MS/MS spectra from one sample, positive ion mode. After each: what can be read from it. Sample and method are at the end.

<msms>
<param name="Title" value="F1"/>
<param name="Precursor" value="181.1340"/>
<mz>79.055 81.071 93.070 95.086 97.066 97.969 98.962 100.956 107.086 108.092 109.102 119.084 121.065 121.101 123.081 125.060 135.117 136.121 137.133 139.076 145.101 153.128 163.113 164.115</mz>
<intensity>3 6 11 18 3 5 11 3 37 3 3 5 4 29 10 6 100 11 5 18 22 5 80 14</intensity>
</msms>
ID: Ion formula probably C10H17N2O+. Another ion of the same compound would help confirm this. Retention time: 312 s.

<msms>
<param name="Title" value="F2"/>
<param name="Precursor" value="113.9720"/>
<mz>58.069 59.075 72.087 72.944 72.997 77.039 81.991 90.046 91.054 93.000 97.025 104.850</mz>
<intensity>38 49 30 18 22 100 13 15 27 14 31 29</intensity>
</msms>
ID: Reads as inorganic or metal-containing ion. This scan alone may not settle the call. (p = 0.78). Retention time: 251 s.

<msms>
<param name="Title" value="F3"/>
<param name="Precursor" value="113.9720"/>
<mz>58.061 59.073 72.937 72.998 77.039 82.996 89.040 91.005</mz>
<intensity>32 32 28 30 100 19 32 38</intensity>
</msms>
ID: Reads as inorganic or metal-containing ion. This scan alone may not settle the call. (p = 0.78). Retention time: 240 s.

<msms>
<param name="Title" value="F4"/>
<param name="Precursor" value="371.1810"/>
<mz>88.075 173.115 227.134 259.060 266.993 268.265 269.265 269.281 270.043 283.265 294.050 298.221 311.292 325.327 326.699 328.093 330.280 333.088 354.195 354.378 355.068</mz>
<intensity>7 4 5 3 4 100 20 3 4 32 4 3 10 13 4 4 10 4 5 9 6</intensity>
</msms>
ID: Reads as siloxane background ion. This scan alone may not settle the call. (p = 0.93). Retention time: 509 s.

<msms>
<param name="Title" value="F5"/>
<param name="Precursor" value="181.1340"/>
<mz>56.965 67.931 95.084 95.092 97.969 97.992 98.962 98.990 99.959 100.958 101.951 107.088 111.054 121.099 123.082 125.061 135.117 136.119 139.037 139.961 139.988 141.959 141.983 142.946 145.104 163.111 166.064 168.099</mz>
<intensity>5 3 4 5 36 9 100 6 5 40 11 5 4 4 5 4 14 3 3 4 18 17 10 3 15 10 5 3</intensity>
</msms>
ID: Ion formula probably C10H17N2O+. Another ion of the same compound would help confirm this. Much of the strong signal is not assigned to this ion. Retention time: 320 s.

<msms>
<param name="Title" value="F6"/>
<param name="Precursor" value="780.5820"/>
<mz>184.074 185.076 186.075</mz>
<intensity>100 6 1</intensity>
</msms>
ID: Ion formula probably C43H84NNaO7P+. Another ion of the same compound would help confirm this. (p = 0.68). Retention time: 505 s.

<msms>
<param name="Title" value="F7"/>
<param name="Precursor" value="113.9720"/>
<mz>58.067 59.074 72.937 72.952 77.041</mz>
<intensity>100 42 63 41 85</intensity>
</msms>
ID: Reads as inorganic or metal-containing ion. This scan alone may not settle the call. (p = 0.78). Retention time: 252 s.

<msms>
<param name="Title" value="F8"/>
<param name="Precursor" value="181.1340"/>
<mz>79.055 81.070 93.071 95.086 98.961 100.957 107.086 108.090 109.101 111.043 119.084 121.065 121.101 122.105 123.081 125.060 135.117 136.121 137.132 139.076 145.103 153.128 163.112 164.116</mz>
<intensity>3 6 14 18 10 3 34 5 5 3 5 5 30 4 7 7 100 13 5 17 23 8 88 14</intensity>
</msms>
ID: Ion formula probably C10H17N2O+. Another ion of the same compound would help confirm this. Retention time: 313 s.

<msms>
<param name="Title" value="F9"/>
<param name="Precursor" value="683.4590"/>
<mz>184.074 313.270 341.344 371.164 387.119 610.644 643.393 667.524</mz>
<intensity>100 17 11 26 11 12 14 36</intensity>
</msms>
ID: Reads as siloxane background ion. This scan alone may not settle the call. (p = 0.93). Retention time: 504 s.

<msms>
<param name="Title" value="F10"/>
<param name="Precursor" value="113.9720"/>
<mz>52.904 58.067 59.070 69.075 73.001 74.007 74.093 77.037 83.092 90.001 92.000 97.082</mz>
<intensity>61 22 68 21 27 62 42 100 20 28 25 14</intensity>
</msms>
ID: Reads as inorganic or metal-containing ion. This scan alone may not settle the call. (p = 0.78). Retention time: 258 s.

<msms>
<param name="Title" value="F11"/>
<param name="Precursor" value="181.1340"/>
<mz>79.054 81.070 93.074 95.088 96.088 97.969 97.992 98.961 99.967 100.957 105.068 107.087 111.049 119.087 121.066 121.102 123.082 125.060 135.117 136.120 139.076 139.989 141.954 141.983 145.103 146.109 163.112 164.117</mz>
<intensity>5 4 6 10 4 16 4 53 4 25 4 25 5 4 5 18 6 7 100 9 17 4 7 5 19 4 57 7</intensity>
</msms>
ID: Ion formula probably C10H17N2O+. Another ion of the same compound would help confirm this. Retention time: 314 s.

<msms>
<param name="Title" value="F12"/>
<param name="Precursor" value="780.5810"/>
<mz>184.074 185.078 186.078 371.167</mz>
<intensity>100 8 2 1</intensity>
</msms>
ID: Ion formula probably C43H84NNaO7P+. Another ion of the same compound would help confirm this. (p = 0.68). Retention time: 508 s.

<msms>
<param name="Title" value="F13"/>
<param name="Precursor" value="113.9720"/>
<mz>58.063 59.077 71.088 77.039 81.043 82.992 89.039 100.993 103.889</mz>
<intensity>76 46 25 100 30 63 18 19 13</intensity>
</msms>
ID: Reads as inorganic or metal-containing ion. This scan alone may not settle the call. (p = 0.78). Retention time: 254 s.

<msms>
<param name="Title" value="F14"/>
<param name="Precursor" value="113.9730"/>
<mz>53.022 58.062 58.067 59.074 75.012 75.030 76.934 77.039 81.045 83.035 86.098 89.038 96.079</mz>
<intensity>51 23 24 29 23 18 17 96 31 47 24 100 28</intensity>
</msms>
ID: Reads as inorganic or metal-containing ion. This scan alone may not settle the call. (p = 0.66). Retention time: 250 s.

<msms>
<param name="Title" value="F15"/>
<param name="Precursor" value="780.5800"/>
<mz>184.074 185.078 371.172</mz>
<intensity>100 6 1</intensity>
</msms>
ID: Ion formula probably C43H84NNaO7P+. Another ion of the same compound would help confirm this. (p = 0.82). Retention time: 507 s.

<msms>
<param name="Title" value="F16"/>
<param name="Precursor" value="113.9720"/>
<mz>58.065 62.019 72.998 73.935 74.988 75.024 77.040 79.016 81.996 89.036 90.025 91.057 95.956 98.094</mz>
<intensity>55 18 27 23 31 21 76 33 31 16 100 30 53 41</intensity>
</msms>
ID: Reads as inorganic or metal-containing ion. This scan alone may not settle the call. (p = 0.78). Retention time: 248 s.

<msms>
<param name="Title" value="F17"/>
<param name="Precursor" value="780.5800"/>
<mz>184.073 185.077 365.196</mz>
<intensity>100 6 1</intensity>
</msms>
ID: Ion formula probably C43H84NNaO7P+. Another ion of the same compound would help confirm this. (p = 0.83). Retention time: 506 s.

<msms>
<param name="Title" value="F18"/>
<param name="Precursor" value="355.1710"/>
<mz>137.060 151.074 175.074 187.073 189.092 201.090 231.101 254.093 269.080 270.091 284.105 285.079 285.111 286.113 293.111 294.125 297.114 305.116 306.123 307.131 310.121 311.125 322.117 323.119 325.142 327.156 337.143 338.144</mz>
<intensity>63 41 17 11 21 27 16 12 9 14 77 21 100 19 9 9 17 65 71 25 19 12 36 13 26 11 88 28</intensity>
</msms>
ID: Reads as calcium adduct ion (CaC16H31N2O2S+). (p = 0.62). Retention time: 230 s.

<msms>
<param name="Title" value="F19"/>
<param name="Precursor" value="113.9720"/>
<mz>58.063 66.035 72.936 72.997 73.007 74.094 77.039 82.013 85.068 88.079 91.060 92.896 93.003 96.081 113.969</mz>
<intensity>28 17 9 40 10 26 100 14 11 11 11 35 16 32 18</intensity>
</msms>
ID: Reads as inorganic or metal-containing ion. This scan alone may not settle the call. (p = 0.78). Retention time: 260 s.

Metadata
Organism or sample type: Camellia sinensis
Study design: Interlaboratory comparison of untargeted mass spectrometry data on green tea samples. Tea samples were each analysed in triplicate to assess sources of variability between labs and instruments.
Material: green tea
Dataset: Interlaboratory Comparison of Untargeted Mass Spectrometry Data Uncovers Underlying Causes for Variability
Tags: natural products, green tea, comparison
Accession: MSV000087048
